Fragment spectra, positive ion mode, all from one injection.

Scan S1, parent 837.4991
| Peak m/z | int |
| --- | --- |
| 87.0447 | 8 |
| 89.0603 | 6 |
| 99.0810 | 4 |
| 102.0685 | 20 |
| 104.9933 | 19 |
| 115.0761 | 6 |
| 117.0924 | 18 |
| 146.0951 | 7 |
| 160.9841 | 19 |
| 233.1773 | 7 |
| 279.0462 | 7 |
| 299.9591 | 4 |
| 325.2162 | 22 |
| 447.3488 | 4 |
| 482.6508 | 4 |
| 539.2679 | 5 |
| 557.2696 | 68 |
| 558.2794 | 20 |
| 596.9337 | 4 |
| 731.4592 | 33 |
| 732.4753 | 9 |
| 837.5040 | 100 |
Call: By mass alone: 99.0810 C6H11O+, 89.0603 C4H9O2+, 87.0447 C4H7O2+. Formula: undetermined. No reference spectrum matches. Eluted at 6.6 min.

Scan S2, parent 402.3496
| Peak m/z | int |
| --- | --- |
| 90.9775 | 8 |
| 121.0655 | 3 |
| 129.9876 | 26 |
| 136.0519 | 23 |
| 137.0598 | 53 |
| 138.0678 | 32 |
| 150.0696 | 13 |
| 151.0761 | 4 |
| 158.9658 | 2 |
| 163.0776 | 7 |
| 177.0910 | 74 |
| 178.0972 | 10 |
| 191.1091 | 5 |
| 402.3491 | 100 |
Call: Candidate ion formulas, none certain: C23H49NO2P+ 0.14. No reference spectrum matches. Eluted at 6.6 min.

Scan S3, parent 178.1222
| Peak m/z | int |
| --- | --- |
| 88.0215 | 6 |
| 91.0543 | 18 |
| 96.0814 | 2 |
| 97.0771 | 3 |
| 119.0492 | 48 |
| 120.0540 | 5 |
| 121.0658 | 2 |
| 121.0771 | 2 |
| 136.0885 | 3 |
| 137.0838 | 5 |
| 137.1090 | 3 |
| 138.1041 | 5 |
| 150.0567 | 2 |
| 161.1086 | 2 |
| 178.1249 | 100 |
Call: Neutral losses: C3H9N to 119.0492. By mass alone: 91.0543 C7H7+. Candidate ion formulas, none certain: C11H16NO+ 0.44. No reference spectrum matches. Eluted at 6.7 min.

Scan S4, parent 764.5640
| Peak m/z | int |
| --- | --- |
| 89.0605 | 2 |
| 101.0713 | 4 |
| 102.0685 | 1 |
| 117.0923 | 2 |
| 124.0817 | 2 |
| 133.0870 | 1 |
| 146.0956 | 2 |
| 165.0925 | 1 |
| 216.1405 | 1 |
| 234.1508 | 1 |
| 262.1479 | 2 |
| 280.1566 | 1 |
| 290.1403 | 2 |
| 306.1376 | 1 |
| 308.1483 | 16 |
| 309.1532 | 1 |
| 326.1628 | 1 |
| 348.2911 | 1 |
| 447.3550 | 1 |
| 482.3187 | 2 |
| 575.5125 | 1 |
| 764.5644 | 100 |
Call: Probably HexCer 36:2;O3, C42H79NO9, as [M+Na]+. A better scan would help confirm this. Eluted at 6.7 min.

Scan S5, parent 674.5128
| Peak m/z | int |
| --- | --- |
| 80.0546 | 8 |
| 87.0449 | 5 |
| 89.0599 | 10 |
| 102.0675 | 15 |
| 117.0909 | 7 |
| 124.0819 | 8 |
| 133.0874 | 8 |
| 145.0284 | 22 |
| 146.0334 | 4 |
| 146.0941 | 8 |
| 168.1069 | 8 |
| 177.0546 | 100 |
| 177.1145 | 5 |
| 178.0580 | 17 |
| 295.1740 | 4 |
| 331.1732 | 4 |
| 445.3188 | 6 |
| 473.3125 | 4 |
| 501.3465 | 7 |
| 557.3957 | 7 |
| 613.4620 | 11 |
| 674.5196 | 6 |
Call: By mass alone: 117.0909 C6H13O2+, 89.0599 C4H9O2+. Formula: undetermined. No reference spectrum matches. Eluted at 6.8 min.

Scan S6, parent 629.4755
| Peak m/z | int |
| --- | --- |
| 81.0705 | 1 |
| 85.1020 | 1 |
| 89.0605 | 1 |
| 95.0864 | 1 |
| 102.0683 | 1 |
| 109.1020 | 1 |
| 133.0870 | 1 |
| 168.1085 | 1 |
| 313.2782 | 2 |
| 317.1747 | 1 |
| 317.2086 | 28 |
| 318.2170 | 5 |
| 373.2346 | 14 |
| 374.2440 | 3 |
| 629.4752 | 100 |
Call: Peaks explained: 373.2346 C21H34NaO4+, 317.2086 C18H30NaO3+, 317.1747 C19H25O4+, 81.0705 C6H9+. Ion formula probably C37H66NaO6+. Eluted at 6.8 min.

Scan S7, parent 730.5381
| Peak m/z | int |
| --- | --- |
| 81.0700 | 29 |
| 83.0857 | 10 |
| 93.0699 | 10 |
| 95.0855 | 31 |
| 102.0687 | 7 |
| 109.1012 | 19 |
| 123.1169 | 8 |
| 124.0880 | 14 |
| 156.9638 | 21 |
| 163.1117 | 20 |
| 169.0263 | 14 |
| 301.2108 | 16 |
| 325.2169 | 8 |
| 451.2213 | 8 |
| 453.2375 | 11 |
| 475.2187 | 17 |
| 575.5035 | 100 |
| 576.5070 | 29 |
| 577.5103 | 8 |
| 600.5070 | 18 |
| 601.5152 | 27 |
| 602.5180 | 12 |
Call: C40H77NO8P+; most likely C40H76NO8P as [M+H]+. No structure assigned. Likely class: Glycerophospholipids. A better scan would help confirm this. Eluted at 6.9 min.
Structure candidates for C40H76NO8P [M+H]+, most likely first: 9% PE-NMe(18:2(9Z,12Z)/16:0), CCCCCC=CCC=CCCCCCCCC(=O)OCC(COP(=O)(O)OCCNC)OC(=O)CCCCCCCCCCCCCCC; 5% PE-NMe(16:0/18:2(9Z,12Z)), CCCCCC=CCC=CCCCCCCCC(=O)OC(COC(=O)CCCCCCCCCCCCCCC)COP(=O)(O)OCCNC; 86% something else

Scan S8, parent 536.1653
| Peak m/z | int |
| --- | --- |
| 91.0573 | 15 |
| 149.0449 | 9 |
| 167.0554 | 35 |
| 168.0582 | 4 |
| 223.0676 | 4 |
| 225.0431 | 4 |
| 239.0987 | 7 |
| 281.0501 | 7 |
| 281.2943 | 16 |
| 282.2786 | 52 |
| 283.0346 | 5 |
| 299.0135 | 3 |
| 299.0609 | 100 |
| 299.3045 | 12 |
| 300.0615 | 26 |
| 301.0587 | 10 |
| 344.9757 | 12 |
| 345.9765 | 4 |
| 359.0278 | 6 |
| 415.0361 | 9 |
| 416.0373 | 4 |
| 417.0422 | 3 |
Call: Likely siloxane background ion. Eluted at 6.9 min.

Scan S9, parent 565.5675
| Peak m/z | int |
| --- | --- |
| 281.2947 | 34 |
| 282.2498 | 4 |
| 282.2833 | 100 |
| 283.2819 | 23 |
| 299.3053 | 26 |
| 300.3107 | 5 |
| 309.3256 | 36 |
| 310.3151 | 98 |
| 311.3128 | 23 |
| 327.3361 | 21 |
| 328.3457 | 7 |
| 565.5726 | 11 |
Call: The ion is C36H73N2O2+. A better scan would help confirm this. Some main peaks are unassigned, so the spectrum may be mixed. Eluted at 6.9 min.

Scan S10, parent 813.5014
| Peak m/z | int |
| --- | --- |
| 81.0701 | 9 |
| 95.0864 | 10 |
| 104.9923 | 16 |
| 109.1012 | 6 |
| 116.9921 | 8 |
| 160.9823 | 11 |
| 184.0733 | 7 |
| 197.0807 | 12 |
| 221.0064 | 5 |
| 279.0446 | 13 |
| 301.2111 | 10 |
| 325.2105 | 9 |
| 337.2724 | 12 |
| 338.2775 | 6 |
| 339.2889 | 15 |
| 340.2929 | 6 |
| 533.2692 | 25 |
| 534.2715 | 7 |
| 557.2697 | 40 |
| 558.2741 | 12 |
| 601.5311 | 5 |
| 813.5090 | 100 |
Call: By mass alone: 109.1012 C8H13+, 81.0701 C6H9+. Formula: undetermined. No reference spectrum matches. Eluted at 7.0 min.

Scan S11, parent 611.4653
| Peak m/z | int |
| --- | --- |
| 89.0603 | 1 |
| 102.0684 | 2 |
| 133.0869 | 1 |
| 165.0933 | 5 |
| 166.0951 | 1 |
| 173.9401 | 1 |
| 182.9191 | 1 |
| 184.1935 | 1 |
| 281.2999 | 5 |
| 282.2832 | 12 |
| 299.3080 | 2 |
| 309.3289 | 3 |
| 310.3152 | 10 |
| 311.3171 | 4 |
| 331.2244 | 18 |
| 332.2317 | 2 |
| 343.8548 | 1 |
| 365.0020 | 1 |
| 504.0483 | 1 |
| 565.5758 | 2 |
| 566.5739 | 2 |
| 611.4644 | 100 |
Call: Ion formula probably C37H64NaO5+. Eluted at 7.0 min.

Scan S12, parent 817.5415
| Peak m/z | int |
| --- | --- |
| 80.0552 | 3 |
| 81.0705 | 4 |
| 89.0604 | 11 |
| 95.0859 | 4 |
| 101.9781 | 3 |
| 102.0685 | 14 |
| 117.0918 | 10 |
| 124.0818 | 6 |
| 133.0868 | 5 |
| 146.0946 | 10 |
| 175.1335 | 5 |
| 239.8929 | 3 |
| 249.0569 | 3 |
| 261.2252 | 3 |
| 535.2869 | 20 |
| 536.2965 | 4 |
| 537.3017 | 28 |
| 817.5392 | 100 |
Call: By mass alone: 95.0859 C7H11+, 81.0705 C6H9+. Formula: undetermined. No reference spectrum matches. Eluted at 7.0 min.

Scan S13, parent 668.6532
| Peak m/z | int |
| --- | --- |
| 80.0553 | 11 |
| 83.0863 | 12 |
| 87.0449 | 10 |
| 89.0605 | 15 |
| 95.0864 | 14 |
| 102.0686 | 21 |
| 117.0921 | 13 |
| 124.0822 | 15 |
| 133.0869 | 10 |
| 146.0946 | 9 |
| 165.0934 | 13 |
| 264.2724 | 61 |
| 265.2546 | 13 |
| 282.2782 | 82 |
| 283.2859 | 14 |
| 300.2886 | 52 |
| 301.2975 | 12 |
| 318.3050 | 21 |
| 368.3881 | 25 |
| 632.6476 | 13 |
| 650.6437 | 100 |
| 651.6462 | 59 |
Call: Neutral losses: H2O to 650.6437. C42H86NO4+; most likely C42H85NO4 as [M+H]+. No structure assigned. A better scan would help confirm this. Eluted at 7.0 min.

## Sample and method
Species: Zea mays with Bacillus subtilis
Instrument: Q-Exactive
Study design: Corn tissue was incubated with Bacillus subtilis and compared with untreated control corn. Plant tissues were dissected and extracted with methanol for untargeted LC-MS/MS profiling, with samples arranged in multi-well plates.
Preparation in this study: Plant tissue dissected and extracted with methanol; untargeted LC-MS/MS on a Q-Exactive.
Extract: methanol
Material: corn plant tissue
Treatment: Bacillus subtilis inoculation
Project: Corn-Bacillus Interaction V
